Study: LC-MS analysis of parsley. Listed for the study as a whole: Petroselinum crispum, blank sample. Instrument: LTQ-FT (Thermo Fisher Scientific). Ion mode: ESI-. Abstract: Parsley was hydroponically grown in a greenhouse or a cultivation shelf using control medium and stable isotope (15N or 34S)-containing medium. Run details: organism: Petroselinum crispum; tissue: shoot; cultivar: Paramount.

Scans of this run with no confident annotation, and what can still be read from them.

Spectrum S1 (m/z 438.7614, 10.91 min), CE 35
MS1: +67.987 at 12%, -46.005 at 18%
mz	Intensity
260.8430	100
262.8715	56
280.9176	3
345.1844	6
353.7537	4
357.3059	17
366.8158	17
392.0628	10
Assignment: Likely inorganic or metal-containing ion.

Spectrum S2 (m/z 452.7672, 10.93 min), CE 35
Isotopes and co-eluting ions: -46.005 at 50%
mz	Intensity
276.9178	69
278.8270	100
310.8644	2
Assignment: Likely inorganic or metal-containing ion.

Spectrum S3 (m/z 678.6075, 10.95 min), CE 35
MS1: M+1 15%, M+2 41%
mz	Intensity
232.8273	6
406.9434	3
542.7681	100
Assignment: Likely inorganic or metal-containing ion.

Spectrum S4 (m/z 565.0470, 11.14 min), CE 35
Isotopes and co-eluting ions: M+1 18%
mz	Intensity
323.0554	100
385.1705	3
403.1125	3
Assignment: Tentatively Uridine diphosphate glucose, O=c1nc(O)ccn1C1OC(COP(=O)(O)OP(=O)(O)OC2OC(CO)C(O)C(O)C2O)C(O)C1O or a related isomer (C15H24N2O17P2, [M-H]-).
Possible structures for C15H24N2O17P2 [M-H]- (probability): 55% Uridine diphosphate glucose, O=c1nc(O)ccn1C1OC(COP(=O)(O)OP(=O)(O)OC2OC(CO)C(O)C(O)C2O)C(O)C1O; 45% none of these

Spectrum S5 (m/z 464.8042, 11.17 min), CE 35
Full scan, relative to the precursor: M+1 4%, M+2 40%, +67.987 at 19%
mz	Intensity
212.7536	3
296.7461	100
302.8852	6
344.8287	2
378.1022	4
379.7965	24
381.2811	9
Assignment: Likely inorganic or metal-containing ion.

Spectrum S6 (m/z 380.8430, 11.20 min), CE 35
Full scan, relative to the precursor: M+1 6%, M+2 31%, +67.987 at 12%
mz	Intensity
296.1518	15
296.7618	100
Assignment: Likely inorganic or metal-containing ion. A better scan would help confirm this.

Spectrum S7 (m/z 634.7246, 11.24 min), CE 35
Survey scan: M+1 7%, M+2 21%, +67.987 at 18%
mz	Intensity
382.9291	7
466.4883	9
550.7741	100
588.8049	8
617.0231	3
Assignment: Likely inorganic or metal-containing ion.

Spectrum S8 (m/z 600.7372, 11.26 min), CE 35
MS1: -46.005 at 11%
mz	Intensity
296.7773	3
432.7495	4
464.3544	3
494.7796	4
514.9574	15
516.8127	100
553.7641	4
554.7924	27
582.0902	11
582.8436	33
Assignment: Likely inorganic or metal-containing ion.

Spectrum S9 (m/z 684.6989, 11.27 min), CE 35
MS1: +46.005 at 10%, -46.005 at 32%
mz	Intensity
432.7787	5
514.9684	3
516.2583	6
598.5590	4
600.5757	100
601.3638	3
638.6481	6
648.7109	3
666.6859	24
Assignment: Likely inorganic or metal-containing ion.

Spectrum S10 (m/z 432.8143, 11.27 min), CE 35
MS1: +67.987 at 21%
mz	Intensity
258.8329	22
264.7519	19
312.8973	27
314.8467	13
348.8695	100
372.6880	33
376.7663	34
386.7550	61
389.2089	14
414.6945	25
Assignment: Likely inorganic or metal-containing ion.

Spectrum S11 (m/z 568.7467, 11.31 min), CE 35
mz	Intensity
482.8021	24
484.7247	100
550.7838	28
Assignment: Likely inorganic or metal-containing ion.

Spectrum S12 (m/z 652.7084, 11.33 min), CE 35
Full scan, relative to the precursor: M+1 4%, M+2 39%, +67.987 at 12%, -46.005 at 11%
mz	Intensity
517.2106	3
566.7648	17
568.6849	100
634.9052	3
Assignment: Likely inorganic or metal-containing ion.

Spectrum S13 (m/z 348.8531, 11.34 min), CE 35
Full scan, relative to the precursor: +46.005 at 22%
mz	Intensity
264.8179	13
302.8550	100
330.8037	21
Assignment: Likely inorganic or metal-containing ion.

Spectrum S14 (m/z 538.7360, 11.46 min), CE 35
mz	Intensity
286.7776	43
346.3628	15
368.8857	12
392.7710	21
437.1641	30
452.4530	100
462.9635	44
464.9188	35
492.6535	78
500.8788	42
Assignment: Likely inorganic or metal-containing ion.

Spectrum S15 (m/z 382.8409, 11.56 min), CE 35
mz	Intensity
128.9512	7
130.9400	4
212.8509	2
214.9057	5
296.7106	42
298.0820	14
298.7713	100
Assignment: Likely inorganic or metal-containing ion.

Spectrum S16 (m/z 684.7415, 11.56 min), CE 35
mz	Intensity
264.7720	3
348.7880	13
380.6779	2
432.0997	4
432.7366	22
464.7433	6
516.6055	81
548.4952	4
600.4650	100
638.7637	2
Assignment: Likely inorganic or metal-containing ion.

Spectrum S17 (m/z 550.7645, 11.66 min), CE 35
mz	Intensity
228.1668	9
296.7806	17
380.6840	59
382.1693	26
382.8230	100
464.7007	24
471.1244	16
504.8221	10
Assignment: Likely inorganic or metal-containing ion.

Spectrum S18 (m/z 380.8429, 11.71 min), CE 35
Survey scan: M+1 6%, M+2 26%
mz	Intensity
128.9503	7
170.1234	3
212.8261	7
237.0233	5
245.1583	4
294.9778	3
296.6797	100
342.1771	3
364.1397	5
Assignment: Likely inorganic or metal-containing ion.

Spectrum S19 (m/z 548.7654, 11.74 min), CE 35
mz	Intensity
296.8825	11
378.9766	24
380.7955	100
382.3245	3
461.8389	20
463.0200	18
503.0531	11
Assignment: Likely inorganic or metal-containing ion.

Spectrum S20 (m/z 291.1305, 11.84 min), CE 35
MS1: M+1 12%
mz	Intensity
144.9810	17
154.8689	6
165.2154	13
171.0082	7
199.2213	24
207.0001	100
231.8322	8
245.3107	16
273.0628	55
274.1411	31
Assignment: The ion is C10H19N4O6-. A better scan would help confirm this. Much of the strong signal is not assigned to this ion.

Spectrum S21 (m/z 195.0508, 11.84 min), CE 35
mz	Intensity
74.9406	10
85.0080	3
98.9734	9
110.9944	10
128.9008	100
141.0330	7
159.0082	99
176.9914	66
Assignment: Tentative composition C6H11O7-. A better scan would help confirm this. Much of the strong signal is not assigned to this ion.

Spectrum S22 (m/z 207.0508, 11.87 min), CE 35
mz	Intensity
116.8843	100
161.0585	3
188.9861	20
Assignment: Tentative composition C7H11O7-. Much of the strong signal is not assigned to this ion. The spectrum may be mixed.

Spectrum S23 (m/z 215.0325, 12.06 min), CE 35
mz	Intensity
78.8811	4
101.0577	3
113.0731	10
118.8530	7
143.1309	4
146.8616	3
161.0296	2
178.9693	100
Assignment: Tentative composition C5H12O7P-. Much of the strong signal is not assigned to this ion.

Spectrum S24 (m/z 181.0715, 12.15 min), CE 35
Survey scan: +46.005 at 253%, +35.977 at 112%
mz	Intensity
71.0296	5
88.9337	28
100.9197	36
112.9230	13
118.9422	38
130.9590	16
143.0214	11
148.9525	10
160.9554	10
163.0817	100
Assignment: Tentative composition C6H13O6-. A better scan would help confirm this. Much of the strong signal is not assigned to this ion.

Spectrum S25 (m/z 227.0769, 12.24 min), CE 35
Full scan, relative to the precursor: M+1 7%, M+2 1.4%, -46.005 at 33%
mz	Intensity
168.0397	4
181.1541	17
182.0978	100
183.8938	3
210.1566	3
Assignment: Tentative composition C7H15O8-. Another ion of the same compound would help confirm this. Much of the strong signal is not assigned to this ion.

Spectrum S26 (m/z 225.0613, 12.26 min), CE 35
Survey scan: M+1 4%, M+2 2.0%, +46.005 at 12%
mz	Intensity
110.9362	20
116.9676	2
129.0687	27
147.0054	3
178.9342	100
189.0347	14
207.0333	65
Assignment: Tentative composition C7H13O8-. A better scan would help confirm this. Much of the strong signal is not assigned to this ion.

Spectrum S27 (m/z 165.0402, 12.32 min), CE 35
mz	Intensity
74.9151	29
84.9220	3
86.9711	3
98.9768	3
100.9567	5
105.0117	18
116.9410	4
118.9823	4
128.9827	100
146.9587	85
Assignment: Tentative composition C5H9O6-. Much of the strong signal is not assigned to this ion.

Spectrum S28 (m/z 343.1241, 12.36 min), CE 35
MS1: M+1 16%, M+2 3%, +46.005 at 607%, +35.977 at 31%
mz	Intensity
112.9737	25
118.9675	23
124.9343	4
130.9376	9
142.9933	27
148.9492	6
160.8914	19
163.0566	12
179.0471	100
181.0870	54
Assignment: Tentative composition C12H23O11-. A better scan would help confirm this. Much of the strong signal is not assigned to this ion.

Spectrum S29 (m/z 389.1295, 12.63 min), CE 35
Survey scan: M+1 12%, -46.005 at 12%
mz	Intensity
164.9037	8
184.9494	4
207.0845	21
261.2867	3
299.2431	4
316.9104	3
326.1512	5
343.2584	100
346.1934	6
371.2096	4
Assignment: Tentative composition C13H25O13-. Another ion of the same compound would help confirm this. Much of the strong signal is not assigned to this ion.

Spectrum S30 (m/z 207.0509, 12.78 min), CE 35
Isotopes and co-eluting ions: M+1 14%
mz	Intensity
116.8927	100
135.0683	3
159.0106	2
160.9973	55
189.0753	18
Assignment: Tentative composition C7H11O7-. Much of the strong signal is not assigned to this ion.

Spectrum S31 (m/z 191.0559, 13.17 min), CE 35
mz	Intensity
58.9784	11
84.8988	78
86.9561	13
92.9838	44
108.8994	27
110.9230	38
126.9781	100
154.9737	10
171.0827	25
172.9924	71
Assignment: Tentative composition C7H11O6-. Much of the strong signal is not assigned to this ion.

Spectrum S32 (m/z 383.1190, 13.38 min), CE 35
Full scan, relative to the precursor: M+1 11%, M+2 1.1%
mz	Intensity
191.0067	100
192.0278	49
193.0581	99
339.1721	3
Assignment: Tentative composition C14H23O12-. Another ion of the same compound would help confirm this.

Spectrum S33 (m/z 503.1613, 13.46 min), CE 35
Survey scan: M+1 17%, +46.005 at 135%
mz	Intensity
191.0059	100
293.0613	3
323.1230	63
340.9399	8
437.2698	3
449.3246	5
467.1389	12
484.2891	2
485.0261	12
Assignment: Candidate ion formulas, none certain: C29H25F2N2O2S- (70% of fragment height). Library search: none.

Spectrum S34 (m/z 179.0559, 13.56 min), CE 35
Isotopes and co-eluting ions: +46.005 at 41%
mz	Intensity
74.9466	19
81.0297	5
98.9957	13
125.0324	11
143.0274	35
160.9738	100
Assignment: Tentative composition C6H11O6-. Much of the strong signal is not assigned to this ion.
